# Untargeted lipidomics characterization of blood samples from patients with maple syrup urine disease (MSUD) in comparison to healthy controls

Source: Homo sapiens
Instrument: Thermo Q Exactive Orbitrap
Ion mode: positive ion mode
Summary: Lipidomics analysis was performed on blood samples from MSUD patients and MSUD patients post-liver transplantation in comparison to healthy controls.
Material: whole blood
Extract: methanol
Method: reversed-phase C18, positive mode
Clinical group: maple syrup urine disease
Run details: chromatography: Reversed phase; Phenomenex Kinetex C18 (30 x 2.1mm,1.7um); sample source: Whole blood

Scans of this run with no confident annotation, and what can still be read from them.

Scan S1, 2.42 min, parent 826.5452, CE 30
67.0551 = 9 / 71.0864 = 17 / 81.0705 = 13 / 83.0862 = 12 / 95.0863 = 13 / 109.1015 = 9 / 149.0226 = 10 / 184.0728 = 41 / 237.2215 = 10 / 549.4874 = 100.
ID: Tentative composition C45H79NO10P+. The selected precursor is its M+2 isotope peak.

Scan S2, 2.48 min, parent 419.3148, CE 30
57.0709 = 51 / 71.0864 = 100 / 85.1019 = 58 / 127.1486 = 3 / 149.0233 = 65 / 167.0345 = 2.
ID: No confident formula. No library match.

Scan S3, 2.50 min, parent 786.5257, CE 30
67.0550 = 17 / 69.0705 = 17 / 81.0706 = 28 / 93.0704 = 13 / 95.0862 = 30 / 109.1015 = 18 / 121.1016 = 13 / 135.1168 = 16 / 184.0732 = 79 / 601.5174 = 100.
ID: The ion is C42H77NO10P+. Likely class: Glycerophospholipids.
Fragment ions: 184.0732 = C9H12O4+•; 135.1168 = C10H15+; 121.1016 = C9H13+; 109.1015 = C8H13+; 95.0862 = C7H11+; 93.0704 = C7H9+; 81.0706 = C6H9+; 69.0705 = C5H9+; 67.0550 = C5H7+

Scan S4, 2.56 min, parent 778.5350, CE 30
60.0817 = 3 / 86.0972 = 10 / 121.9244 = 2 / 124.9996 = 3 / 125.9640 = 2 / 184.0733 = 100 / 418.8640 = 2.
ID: The ion is C42H78NNaO8P+. Likely class: Glycerophospholipids. This ion alone may not settle the call.
Fragment ions: 86.0972 = C5H12N+

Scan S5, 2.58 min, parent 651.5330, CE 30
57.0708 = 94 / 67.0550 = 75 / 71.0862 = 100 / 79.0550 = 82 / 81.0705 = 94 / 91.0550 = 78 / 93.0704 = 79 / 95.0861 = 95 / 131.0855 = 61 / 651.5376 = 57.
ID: Tentative composition C43H71O4+.
Fragment ions: 651.5376 = C43H71O4+ (precursor); 131.0855 = C10H11+; 95.0861 = C7H11+; 93.0704 = C7H9+; 91.0550 = C7H7+; 81.0705 = C6H9+; 79.0550 = C6H7+; 71.0862 = C5H11+; 67.0550 = C5H7+; 57.0708 = C4H9+

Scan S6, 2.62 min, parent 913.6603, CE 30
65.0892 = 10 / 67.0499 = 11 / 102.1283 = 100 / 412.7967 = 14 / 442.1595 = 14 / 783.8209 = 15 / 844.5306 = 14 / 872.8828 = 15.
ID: Tentative composition C48H95N2NaO10P+. This ion alone may not settle the call.
Fragment ions: 102.1283 = C6H16N+

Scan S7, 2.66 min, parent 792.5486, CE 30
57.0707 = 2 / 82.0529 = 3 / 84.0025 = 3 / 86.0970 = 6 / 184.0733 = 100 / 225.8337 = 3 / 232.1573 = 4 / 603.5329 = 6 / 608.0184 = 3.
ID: The ion is C45H79NO8P+. Likely class: Glycerophospholipids. A better scan would help confirm this.
Fragment ions: 184.0733 = C5H15NO4P+; 86.0970 = C5H12N+

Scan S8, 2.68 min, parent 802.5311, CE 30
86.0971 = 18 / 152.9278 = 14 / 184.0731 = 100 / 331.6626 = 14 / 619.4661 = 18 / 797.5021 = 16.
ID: Tentative composition C44H78NNaO8P+. This ion alone may not settle the call.
Fragment ions: 184.0731 = C9H12O4+•; 86.0971 = C5H12N+

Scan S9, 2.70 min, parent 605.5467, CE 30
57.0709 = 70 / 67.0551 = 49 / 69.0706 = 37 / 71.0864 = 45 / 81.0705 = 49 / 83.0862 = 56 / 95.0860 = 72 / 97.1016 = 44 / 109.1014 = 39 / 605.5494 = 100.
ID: No confident formula. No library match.

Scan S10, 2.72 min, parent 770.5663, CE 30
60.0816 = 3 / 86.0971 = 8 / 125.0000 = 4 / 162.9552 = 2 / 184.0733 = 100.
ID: Tentative composition C43H81NO8P+.
Fragment ions: 184.0733 = C5H15NO4P+; 125.0000 = C2H6O4P+; 86.0971 = C5H12N+

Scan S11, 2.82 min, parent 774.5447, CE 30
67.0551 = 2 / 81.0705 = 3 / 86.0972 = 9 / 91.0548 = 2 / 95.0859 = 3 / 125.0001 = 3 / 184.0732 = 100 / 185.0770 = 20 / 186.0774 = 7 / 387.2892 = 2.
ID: Ion C45H77NO7P+, likely [M+H]+ of C45H76NO7P; structure open. Likely class: Glycerophospholipids. The spectrum may be mixed.
Fragment ions: 184.0732 = C5H15NO4P+; 86.0972 = C5H12N+

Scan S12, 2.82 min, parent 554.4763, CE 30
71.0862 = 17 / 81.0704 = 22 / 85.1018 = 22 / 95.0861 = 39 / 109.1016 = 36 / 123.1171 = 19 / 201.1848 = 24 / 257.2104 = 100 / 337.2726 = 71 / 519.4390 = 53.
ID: The ion is C33H64NO5+.

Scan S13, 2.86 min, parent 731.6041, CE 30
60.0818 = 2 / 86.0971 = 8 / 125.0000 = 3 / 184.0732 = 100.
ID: The ion is C41H84N2O6P+.

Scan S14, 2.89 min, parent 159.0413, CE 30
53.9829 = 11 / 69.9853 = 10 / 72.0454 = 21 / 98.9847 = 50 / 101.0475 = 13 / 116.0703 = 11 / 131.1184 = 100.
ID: No confident formula. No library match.

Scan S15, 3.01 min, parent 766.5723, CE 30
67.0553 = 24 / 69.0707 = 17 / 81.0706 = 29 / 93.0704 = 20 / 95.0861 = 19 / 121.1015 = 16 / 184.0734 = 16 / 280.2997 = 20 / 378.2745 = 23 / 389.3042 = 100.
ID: The ion is C44H81NO7P+. Likely class: Glycerophospholipids.
Fragment ions: 184.0734 = C5H15NO4P+; 121.1015 = C9H13+; 95.0861 = C7H11+; 93.0704 = C7H9+; 81.0706 = C6H9+; 69.0707 = C5H9+; 67.0553 = C5H7+

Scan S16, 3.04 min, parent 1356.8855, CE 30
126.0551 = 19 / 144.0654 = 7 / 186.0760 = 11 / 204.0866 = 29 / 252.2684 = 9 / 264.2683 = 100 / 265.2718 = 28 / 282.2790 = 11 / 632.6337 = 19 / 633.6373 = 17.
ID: Tentative composition C71H126N3O21+.

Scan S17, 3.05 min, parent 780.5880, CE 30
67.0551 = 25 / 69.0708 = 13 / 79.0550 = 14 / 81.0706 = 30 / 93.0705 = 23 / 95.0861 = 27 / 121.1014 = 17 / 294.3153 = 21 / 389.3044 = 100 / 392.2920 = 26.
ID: The ion is C45H83NO7P+. Likely class: Glycerophospholipids.
Fragment ions: 121.1014 = C9H13+; 95.0861 = C7H11+; 93.0705 = C7H9+; 81.0706 = C6H9+; 79.0550 = C6H7+; 69.0708 = C5H9+; 67.0551 = C5H7+

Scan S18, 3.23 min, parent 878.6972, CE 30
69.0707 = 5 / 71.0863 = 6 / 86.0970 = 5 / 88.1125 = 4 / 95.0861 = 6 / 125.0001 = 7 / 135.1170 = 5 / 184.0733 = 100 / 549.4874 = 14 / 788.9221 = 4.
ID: Likely the lipid PC O-44:5 (C52H96NO7P, [M+H]+). The spectrum may be mixed.
Fragment ions: 184.0733 = C5H15NO4P+; 135.1170 = C10H15+; 125.0001 = C2H6O4P+; 95.0861 = C7H11+; 88.1125 = C5H14N+; 86.0970 = C5H12N+; 71.0863 = C5H11+; 69.0707 = C5H9+

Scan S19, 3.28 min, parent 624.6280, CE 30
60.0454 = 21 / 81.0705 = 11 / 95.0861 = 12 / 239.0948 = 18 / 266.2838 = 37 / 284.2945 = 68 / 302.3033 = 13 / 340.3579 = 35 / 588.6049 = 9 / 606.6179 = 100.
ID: [M+H]+ of Cer 40:0;O2, C40H81NO3.

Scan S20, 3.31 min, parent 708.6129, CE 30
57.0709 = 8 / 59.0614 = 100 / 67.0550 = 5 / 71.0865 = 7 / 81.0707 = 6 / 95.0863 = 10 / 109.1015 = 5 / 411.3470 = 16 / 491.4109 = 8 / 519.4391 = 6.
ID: Tentative composition C43H82NO6+. Much of the strong signal is not assigned to this ion.

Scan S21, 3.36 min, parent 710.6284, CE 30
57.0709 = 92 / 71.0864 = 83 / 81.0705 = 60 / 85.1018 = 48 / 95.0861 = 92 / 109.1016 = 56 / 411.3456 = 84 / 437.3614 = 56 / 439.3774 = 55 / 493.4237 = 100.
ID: The ion is C43H84NO6+. Likely class: Glycerolipids.
Fragment ions: 109.1016 = C8H13+; 95.0861 = C7H11+; 85.1018 = C6H13+; 81.0705 = C6H9+; 71.0864 = C5H11+; 57.0709 = C4H9+

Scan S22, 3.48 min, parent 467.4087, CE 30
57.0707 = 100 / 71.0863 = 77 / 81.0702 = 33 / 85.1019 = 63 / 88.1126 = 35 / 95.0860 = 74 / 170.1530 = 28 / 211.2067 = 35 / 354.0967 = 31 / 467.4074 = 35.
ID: Tentative composition C29H55O4+. May be an in-source fragment.
Fragment ions: 467.4074 = C29H55O4+ (precursor); 211.2067 = C14H27O+; 95.0860 = C7H11+; 85.1019 = C6H13+; 81.0702 = C6H9+; 71.0863 = C5H11+; 57.0707 = C4H9+

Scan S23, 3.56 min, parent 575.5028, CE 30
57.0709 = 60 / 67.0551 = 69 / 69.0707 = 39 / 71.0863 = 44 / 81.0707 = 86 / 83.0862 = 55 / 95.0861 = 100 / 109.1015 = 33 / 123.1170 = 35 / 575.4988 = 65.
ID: Candidate ion formulas, none certain: C37H67O4+ (score 0.85, explains 77%). Under C37H67O4+: fragment formulas: 123.1170 C9H15+, 109.1015 C8H13+, 95.0861 C7H11+, 83.0862 C6H11+, 81.0707 C6H9+, 71.0863 C5H11+, 69.0707 C5H9+, 67.0551 C5H7+, 57.0709 C4H9+. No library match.

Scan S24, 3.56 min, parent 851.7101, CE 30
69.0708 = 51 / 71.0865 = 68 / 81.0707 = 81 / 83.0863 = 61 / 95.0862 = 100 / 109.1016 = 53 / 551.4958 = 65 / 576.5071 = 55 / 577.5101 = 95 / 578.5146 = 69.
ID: Tentative composition C53H96NaO6+.

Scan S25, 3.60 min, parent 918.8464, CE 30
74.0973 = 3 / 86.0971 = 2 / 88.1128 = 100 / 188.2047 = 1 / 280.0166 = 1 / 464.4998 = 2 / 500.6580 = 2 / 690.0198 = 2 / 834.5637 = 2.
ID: Tentative composition C58H112NO6+.

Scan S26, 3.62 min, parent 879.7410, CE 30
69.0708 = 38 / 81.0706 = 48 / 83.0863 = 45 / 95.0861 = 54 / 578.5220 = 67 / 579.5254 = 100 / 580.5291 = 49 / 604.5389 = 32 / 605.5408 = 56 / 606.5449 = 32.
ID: Tentative composition C55H100NaO6+. A better scan would help confirm this. The spectrum may be mixed.

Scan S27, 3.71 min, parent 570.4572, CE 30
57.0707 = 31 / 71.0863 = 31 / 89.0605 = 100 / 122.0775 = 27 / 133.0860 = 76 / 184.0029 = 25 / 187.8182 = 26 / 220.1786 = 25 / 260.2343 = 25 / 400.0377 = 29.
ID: Ion C29H64NO9+, likely [M+NH4]+ of C29H60O9; structure open.
Ranked candidates for C29H60O9 [M+NH4]+: 0.22 CCCCCCCCCCCCCOCCOCCOCCOCCOCCOCCOCCOCCO; 0.78 something else
Fragment ions: 133.0860 = C6H13O3+; 89.0605 = C4H9O2+; 71.0863 = C5H11+; 57.0707 = C4H9+

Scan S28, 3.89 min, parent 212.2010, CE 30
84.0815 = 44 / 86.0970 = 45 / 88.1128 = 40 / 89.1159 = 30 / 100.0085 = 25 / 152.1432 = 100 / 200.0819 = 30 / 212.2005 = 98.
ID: No confident formula. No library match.

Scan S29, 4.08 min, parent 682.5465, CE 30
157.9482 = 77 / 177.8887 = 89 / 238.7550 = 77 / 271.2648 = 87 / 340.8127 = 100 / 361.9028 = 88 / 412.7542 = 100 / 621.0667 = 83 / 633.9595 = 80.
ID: Reads as inorganic or metal-containing ion.

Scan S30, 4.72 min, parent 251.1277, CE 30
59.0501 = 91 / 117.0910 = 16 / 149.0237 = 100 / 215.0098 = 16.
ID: Tentative composition C14H19O4+. Likely class: Benzene and substituted derivatives. The spectrum may be mixed.
Ranked candidates for C14H18O4 [M+H]+: 0.09 Monohexyl Phthalate, CCCCCCOC(=O)c1ccccc1C(=O)O; 0.04 Dipropyl phthalate, CCCOC(=O)c1ccccc1C(=O)OCCC; 0.03 Diisopropyl phthalate, CC(C)OC(=O)c1ccccc1C(=O)OC(C)C; 0.84 something else
Fragment ions: 149.0237 = C8H5O3+; 117.0910 = C6H13O2+; 59.0501 = C3H7O+

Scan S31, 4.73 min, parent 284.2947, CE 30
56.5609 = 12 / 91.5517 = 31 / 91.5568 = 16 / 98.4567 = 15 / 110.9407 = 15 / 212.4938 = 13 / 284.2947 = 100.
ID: Tentative composition C18H38NO+. A better scan would help confirm this.

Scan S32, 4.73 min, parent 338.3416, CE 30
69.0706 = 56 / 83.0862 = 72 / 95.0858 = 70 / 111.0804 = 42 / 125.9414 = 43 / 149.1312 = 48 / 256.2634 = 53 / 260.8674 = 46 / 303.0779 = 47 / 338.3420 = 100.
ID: Tentative composition C22H44NO+.
Fragment ions: 338.3420 = C22H44NO+ (precursor); 111.0804 = C7H11O+; 95.0858 = C7H11+; 83.0862 = C6H11+; 69.0706 = C5H9+

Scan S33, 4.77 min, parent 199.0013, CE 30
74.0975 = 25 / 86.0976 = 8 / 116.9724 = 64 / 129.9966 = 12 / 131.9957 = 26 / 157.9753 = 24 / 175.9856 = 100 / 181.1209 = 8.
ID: Reads as inorganic or metal-containing ion.

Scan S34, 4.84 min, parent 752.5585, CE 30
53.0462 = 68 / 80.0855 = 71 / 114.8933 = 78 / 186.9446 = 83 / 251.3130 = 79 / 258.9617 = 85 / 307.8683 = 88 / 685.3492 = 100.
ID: Tentative composition C43H79NO7P+. Much of the strong signal is not assigned to this ion.

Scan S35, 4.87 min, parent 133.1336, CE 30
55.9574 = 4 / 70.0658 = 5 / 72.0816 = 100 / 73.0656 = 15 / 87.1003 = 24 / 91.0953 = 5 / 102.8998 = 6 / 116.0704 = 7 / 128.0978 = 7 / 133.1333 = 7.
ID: Tentative composition C6H17N2O+. The call may need more than this one scan.
Fragment ions: 133.1333 = C6H17N2O+ (precursor); 73.0656 = C4H9O+ (C2H8N2 lost); 72.0816 = C4H10N+ (C2H7NO lost); 70.0658 = C4H8N+ (C2H9NO lost)
